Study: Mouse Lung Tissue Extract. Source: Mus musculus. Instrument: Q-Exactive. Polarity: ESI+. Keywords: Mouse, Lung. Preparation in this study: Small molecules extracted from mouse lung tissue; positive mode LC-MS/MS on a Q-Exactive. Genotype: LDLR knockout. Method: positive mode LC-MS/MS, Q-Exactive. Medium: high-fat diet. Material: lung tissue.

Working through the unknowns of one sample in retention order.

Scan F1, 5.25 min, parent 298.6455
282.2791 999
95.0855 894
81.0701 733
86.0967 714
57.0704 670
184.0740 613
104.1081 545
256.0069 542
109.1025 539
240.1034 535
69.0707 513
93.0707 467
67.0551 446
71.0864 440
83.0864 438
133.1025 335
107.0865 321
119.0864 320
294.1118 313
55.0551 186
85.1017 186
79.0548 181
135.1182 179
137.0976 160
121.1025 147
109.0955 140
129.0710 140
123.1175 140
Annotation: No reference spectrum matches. No confident formula. Low-mass fragments fit 95.0855 C7H11+, 86.0967 C5H12N+, 81.0701 C6H9+, 69.0707 C5H9+, 57.0704 C4H9+.

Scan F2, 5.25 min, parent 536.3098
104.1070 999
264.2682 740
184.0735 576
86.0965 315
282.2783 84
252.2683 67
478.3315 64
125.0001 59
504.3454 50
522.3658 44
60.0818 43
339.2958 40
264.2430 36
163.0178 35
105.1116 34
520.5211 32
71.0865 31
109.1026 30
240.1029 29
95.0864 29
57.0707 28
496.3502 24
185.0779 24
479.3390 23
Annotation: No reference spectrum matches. No confident formula. Low-mass fragments fit 104.1070 C5H14NO+, 86.0965 C5H12N+. Often a marker: 104.1070 (choline); isomers are possible.

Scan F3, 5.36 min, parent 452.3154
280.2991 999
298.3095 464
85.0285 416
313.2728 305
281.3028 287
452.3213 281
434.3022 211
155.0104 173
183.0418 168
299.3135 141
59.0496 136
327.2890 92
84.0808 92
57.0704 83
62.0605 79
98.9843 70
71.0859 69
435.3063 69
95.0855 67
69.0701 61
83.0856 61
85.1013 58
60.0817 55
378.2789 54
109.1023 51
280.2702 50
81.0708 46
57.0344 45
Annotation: Tentatively the lipid LPE O-17:1 (C22H46NO6P, [M+H]+). (p = 0.58)

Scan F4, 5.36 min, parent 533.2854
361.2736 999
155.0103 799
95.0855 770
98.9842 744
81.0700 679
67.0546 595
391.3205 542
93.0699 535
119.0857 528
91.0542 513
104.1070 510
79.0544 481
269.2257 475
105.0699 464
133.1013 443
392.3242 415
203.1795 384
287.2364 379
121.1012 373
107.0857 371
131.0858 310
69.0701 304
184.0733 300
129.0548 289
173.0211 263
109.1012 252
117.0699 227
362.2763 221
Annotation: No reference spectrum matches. No confident formula. Low-mass fragments fit 119.0857 C9H11+, 95.0855 C7H11+, 93.0699 C7H9+, 81.0700 C6H9+, 67.0546 C5H7+.

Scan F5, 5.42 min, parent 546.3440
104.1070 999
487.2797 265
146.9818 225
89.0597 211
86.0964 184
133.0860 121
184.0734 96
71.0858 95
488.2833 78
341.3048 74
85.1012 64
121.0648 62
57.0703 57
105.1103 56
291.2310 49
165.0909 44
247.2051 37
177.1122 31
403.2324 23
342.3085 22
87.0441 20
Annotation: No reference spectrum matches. No confident formula. Low-mass fragments fit 104.1070 C5H14NO+, 89.0597 C4H9O2+, 86.0964 C5H12N+, 85.1012 C6H13+, 71.0858 C5H11+. Often a marker: 104.1070 (choline), 89.0597 (polyethylene glycol unit); isomers are possible.

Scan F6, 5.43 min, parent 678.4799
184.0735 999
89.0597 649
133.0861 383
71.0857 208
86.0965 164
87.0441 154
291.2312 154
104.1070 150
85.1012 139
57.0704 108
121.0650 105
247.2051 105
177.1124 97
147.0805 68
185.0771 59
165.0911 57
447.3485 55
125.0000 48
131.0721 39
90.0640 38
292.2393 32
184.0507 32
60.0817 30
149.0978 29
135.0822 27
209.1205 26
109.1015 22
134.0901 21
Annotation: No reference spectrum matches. No confident formula. Low-mass fragments fit 104.1070 C5H14NO+, 89.0597 C4H9O2+, 87.0441 C4H7O2+, 86.0965 C5H12N+, 71.0857 C5H11+. Often a marker: 89.0597 (polyethylene glycol unit); isomers are possible.

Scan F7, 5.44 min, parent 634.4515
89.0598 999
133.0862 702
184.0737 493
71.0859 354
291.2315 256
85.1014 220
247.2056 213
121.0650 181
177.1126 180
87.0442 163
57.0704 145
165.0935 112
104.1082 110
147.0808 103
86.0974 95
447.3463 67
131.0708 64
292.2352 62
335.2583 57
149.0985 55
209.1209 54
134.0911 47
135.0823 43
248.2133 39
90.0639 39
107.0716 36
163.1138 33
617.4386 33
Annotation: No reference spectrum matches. No confident formula. Low-mass fragments fit 89.0598 C4H9O2+, 87.0442 C4H7O2+, 85.1014 C6H13+, 71.0859 C5H11+, 57.0704 C4H9+. Often a marker: 89.0598 (polyethylene glycol unit); isomers are possible.

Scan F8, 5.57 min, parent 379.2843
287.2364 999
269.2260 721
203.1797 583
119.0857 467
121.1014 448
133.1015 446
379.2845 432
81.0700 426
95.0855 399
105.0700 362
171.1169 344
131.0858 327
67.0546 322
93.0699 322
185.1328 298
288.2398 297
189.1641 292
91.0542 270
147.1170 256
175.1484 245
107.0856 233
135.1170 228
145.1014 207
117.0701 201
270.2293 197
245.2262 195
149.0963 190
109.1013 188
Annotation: Fragments: 287.2364 C20H31O+, 269.2260 C20H29+, 203.1797 C15H23+. Likely formula C23H38O4 ([M+H]+, ion C23H39O4+). Class: Glycerolipids. (p = 0.99)

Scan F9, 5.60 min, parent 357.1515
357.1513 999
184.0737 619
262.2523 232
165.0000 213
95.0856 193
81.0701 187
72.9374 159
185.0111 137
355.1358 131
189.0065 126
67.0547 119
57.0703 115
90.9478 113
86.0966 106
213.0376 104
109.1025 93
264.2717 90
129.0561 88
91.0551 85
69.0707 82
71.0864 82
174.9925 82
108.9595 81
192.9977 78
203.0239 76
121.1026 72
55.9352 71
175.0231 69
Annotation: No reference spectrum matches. No confident formula. Low-mass fragments fit 95.0856 C7H11+, 86.0966 C5H12N+, 81.0701 C6H9+, 67.0547 C5H7+, 57.0703 C4H9+.

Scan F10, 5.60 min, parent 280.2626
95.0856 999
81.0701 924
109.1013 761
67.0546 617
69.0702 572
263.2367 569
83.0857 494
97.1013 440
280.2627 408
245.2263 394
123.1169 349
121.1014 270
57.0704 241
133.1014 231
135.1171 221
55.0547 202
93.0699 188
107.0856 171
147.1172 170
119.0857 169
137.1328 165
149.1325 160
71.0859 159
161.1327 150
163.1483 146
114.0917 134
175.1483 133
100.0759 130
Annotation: Main product ions: 95.0856 C7H11+, 81.0701 C6H9+. Tentatively the lipid FA 18:2 amide (C18H33NO, [M+H]+). (p = 0.66)

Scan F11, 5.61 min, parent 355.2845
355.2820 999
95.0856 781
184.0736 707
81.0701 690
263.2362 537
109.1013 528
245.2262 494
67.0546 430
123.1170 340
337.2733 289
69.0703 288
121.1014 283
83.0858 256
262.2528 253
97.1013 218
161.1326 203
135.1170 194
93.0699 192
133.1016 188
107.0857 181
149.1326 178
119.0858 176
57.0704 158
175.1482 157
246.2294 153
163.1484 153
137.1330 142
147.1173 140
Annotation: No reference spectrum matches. No confident formula. Precursor loses H2O to 337.2733. Low-mass fragments fit 123.1170 C9H15+, 109.1013 C8H13+, 95.0856 C7H11+, 81.0701 C6H9+, 67.0546 C5H7+.

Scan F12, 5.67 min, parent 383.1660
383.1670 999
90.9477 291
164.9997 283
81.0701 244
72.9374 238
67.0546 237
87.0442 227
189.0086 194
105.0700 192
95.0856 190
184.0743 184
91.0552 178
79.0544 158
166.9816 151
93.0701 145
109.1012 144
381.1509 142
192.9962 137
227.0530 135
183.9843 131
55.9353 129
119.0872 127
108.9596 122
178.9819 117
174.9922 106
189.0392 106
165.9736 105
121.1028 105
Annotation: Reads as iron adduct ion (FeC14H35N2O4S+). This scan alone may not settle the call. (p = 0.74)

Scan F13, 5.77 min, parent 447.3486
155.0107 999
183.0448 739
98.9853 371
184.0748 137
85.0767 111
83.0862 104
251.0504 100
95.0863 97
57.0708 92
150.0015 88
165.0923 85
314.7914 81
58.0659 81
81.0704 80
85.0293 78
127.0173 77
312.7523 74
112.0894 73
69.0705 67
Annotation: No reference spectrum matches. No confident formula. Low-mass fragments fit 165.0923 C10H13O2+, 95.0863 C7H11+, 85.0767 C4H9N2+, 83.0862 C6H11+, 57.0708 C4H9+.

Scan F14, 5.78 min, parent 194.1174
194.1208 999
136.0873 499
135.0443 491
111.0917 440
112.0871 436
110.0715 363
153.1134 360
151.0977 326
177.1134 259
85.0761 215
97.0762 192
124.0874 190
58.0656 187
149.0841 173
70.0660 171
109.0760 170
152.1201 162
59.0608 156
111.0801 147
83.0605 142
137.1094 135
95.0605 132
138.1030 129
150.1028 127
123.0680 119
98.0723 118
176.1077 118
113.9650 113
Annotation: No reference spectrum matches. No confident formula. Precursor loses H2O to 176.1077, C3H9N to 135.0443. Low-mass fragments fit 85.0761 C4H9N2+, 70.0660 C4H8N+, 59.0608 C2H7N2+, 58.0656 C3H8N+. Often a marker: 70.0660 (proline immonium); isomers are possible.

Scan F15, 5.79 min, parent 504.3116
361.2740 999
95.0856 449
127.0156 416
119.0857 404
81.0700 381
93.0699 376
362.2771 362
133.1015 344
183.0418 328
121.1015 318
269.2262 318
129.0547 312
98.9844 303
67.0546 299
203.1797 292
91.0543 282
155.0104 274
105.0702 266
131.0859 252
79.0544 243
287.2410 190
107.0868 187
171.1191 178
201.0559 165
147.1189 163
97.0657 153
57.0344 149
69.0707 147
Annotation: Assigned ions: 361.2740 C23H37O3+, 127.0156 C2H8O4P+, 119.0857 C9H11+, 95.0856 C7H11+. Likely formula C25H43O7P ([M+NH4]+, ion C25H47NO7P+). (p = 0.89).
Candidates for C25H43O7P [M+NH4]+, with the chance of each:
- 0.17 CCCCCC=CCC=CCC=CCC=CCCCC(=O)OCC(O)COP(=O)(O)OCC (in silico)
- 0.04 CCCCCC=CCC=CCC=CCC=CCCCC(=O)OC(CO)COP(=O)(O)OCC (in silico)
- 0.79 not listed
